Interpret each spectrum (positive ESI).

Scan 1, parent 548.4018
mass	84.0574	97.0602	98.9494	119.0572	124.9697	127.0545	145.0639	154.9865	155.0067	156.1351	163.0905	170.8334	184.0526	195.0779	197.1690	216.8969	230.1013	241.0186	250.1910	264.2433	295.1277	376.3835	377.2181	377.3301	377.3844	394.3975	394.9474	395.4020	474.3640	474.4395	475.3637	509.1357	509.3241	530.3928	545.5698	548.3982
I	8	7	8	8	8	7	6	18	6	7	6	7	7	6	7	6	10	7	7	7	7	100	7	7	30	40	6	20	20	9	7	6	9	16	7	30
Losses from the precursor: H2O to 530.3928. Small ions: 127.0545 C10H7+. RT 455 s.

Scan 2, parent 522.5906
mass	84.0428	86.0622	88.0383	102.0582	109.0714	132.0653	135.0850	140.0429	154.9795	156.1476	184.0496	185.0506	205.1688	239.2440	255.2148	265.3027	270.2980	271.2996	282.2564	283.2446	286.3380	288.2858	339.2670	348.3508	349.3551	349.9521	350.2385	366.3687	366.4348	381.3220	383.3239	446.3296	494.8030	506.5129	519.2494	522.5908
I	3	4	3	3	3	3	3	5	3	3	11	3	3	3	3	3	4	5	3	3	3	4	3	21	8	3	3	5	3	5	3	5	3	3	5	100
Small ions: 132.0653 C5H10NO3+, 88.0383 C3H6NO2+. RT 408 s.

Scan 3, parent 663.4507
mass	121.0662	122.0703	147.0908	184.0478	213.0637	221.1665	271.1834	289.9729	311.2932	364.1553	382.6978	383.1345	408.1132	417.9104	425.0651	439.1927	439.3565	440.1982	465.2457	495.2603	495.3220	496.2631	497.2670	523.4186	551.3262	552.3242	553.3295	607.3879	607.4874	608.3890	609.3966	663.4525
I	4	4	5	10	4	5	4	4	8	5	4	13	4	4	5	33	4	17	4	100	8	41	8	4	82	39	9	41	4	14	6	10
Composition C42H64O4P+; not identified further. This scan alone may not settle the call. Much of the strong signal is not assigned to this ion. RT 431 s.

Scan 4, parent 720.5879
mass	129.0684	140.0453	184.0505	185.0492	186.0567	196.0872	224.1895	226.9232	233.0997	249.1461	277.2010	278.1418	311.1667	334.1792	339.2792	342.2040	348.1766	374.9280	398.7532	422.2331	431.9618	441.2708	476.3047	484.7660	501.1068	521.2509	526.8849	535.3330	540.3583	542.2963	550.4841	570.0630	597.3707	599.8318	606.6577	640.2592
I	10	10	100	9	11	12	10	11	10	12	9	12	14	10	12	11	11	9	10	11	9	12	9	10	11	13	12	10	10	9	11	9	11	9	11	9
Best ion formula, uncertain: C40H83NO7P+. RT 474 s.

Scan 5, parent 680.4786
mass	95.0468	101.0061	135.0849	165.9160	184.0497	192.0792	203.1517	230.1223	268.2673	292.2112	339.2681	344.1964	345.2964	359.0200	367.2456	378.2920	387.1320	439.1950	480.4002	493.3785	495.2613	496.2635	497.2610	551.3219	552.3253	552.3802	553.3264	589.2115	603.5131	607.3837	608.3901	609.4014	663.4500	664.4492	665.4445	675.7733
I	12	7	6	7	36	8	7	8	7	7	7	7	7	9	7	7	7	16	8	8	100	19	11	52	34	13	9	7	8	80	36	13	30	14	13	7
Best ion formula, uncertain: C42H67NO4P+. RT 408 s.

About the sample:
Sample origin: Homo sapiens
MS platform: maXis
Material: sputum
Method: C18 reversed-phase, positive ESI, maXis qTOF
Title: Cross Sectional CF Sputum Samples
MassIVE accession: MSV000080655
